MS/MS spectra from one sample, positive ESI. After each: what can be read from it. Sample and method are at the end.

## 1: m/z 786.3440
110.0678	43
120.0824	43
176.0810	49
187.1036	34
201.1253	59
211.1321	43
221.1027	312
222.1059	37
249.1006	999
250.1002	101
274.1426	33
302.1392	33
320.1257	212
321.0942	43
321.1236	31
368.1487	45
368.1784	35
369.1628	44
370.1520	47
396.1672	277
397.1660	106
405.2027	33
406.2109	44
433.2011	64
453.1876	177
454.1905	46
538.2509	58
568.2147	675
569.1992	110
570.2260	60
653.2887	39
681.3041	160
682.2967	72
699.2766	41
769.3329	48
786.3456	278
Ion formula probably C40H48N7O10+. Elutes at 3.0 min.
Peaks: 786.3456 = C40H48N7O10+ (precursor); 699.2766 = C36H39N6O9+ loss of C4H9NO; 682.2967 = C36H40N7O7+ loss of C4H8O3; 681.3041 = C37H41N6O7+ loss of C3H7NO3; 249.1006 = C16H13N2O+; 211.1321 = C12H19O3+; 176.0810 = C9H10N3O+
Structure candidates for C40H44N6O10 [M+NH4]+, most likely first: Cc1cc(C(NC(=O)CCOCCOCCOCCOCCNc2cccc3c2C(=O)N(C2CCC(=O)NC2=O)C3=O)c2cccnc2)c(O)c2ncccc12, p=15%; none of these, p=85%

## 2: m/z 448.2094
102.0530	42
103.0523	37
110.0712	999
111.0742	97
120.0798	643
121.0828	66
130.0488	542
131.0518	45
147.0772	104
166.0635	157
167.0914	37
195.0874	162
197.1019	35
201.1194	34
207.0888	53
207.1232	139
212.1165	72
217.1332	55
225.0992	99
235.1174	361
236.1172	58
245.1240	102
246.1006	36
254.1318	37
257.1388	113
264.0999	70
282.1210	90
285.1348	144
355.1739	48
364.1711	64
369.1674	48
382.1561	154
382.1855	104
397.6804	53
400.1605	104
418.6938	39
Ranked ion formulas (unconfirmed): C19H34N3O7S+, score 0.10. Elutes at 3.3 min.

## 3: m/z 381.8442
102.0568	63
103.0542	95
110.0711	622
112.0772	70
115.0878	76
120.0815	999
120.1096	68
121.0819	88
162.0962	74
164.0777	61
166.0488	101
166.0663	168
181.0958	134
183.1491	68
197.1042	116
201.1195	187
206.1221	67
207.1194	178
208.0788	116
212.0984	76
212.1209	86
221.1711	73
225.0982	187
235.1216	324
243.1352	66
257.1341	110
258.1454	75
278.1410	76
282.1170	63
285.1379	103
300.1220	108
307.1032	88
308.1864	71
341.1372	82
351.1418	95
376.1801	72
Low-mass fragments fit 120.0815 C8H10N+, 103.0542 C8H7+. Possible markers: 120.0815 (phenylalanine immonium). Elutes at 3.3 min.

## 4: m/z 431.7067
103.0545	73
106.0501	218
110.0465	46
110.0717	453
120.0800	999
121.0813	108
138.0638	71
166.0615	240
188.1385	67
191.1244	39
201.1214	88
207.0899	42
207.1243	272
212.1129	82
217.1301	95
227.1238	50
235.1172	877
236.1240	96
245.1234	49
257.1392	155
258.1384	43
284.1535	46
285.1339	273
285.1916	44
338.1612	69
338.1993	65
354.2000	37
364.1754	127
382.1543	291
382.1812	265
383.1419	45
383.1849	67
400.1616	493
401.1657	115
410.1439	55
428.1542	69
Low-mass fragments fit 120.0800 C8H10N+, 106.0501 C3H8NO3+, 103.0545 C8H7+. Possible markers: 120.0800 (phenylalanine immonium). Elutes at 3.5 min.

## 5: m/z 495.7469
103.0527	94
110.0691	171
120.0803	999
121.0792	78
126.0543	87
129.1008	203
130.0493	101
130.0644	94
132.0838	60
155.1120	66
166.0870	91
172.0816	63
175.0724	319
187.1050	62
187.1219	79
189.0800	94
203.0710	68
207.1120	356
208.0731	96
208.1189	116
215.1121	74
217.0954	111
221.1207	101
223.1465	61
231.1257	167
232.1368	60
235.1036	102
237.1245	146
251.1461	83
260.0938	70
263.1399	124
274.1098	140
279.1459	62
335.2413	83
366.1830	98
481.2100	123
Low-mass fragments fit 130.0644 C9H8N+, 130.0493 C5H8NO3+, 120.0803 C8H10N+. Possible markers: 120.0803 (phenylalanine immonium). Elutes at 3.6 min.

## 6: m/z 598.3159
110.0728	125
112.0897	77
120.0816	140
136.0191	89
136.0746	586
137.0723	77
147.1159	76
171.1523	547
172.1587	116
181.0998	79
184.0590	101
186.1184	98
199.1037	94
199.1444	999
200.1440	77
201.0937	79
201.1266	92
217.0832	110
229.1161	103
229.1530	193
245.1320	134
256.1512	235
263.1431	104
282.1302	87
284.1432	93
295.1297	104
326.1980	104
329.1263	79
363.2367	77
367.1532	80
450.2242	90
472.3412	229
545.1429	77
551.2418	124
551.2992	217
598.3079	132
Low-mass fragments fit 147.1159 C11H15+, 120.0816 C8H10N+. Elutes at 3.6 min.

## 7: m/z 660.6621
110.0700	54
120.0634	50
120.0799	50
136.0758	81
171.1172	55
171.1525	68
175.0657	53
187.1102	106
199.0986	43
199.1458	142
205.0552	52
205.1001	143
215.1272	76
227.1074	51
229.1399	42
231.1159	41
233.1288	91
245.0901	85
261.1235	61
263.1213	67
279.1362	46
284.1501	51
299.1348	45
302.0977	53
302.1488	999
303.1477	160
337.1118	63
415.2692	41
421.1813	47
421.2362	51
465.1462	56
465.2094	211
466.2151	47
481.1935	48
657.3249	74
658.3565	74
Low-mass fragments fit 171.1172 C13H15+, 136.0758 C8H10NO+. Elutes at 3.6 min.

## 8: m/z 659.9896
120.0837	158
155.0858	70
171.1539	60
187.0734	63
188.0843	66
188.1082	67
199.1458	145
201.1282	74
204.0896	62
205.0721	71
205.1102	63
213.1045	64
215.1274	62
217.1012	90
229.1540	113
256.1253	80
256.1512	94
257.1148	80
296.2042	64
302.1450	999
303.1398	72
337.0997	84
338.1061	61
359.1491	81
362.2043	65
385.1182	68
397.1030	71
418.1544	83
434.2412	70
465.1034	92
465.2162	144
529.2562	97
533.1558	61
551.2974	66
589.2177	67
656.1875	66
Low-mass fragments fit 155.0858 C12H11+. Elutes at 3.7 min.

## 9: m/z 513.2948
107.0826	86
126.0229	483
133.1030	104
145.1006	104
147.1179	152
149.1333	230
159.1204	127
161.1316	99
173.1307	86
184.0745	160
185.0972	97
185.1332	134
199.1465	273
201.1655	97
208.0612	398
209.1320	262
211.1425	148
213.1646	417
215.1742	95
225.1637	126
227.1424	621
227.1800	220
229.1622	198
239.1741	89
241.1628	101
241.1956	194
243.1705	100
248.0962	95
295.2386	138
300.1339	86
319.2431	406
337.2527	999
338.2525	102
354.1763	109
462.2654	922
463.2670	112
Low-mass fragments fit 161.1316 C12H17+, 145.1006 C11H13+. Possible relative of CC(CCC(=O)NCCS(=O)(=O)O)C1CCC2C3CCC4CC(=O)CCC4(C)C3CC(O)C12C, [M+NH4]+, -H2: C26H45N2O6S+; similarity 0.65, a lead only. Elutes at 4.5 min.

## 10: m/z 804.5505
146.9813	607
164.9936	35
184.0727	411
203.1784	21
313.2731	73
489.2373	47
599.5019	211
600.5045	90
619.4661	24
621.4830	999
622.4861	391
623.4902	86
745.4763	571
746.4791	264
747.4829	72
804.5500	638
Tentatively the lipid PC 36:4 (C44H80NO8P, [M+Na]+). Elutes at 7.5 min.
Peaks: 804.5500 = C44H80NNaO8P+ (precursor); 745.4763 = C41H71NaO8P+ loss of C3H9N; 489.2373 = C25H39NaO6P+; 313.2731 = C19H37O3+; 146.9813 = C2H5NaO4P+

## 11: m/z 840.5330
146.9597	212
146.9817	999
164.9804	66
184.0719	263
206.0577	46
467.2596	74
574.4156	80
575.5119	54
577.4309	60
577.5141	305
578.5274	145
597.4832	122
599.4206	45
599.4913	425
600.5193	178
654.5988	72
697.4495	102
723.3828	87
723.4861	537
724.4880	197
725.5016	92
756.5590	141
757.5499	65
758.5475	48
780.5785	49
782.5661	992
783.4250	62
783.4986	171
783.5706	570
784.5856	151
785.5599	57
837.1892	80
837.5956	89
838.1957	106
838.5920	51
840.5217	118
Ion formula probably C43H80NNaO11P+. Elutes at 9.3 min.
Peaks: 654.5988 = C40H80NO5+ loss of C3NaO6P; 599.4206 = C35H61NaO4P+; 574.4156 = C29H62NNaO6P+; 146.9817 = C2H5NaO4P+

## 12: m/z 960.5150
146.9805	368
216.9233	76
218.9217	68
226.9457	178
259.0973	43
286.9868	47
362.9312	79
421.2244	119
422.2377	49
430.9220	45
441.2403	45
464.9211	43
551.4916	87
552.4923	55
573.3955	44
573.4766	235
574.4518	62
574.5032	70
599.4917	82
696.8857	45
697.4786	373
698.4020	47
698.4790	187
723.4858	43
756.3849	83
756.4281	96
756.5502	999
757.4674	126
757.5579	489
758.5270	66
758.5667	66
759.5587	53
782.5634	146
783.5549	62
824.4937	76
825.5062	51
Ion formula probably C47H78NO19+. Elutes at 10.4 min.
Peaks: 824.4937 = C40H74NO16+ loss of C7H4O3; 757.4674 = C40H69O13+; 697.4786 = C46H65O5+; 574.5032 = C33H68NO6+; 573.3955 = C31H57O9+; 552.4923 = C34H66NO4+; 441.2403 = C30H33O3+; 422.2377 = C19H36NO9+; 286.9868 = C6H7O13+; 259.0973 = C15H15O4+

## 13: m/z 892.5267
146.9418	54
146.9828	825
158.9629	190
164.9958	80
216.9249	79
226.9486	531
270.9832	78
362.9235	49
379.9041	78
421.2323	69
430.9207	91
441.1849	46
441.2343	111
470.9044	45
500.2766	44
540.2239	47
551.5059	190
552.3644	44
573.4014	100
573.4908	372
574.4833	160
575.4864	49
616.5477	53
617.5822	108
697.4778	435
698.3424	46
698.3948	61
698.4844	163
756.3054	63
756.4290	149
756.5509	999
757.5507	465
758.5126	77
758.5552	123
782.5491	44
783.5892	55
Ion formula probably C46H80NNaO12P+. Another ion of the same compound would help confirm this. Elutes at 10.6 min.
Peaks: 574.4833 = C36H64NO4+; 146.9828 = C4H4O4P+

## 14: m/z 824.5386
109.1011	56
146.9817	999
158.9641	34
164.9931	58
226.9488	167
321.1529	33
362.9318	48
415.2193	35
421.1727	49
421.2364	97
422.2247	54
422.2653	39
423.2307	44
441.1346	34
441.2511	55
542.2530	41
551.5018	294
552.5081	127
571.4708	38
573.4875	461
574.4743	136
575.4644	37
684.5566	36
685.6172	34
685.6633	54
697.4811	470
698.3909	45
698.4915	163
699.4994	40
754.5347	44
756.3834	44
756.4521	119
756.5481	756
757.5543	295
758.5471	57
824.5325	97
Ion formula probably C43H80NNaO10P+. Another ion of the same compound would help confirm this. Elutes at 11.9 min.
Peaks: 824.5325 = C43H80NNaO10P+ (precursor); 146.9817 = C2H5NaO4P+; 109.1011 = C8H13+

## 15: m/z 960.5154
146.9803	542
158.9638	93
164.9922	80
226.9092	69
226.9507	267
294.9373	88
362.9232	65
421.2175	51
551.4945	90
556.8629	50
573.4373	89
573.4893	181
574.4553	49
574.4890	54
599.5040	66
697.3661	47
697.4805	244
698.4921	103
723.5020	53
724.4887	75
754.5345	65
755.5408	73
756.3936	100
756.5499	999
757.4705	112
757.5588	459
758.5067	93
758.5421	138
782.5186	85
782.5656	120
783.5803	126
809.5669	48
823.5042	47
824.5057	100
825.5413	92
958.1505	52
Ion formula probably C47H78NO19+. Elutes at 12.1 min.
Peaks: 824.5057 = C44H74NO13+ loss of C3H4O6; 823.5042 = C41H75O16+ loss of C6H3NO3; 758.5067 = C40H72NO12+; 757.4705 = C40H69O13+; 756.3936 = C34H62NO17+; 723.5020 = C41H71O10+; 698.4921 = C42H68NO7+; 697.3661 = C32H57O16+

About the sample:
Source given for the study: animalia
Mass spectrometer: maXis
Preparation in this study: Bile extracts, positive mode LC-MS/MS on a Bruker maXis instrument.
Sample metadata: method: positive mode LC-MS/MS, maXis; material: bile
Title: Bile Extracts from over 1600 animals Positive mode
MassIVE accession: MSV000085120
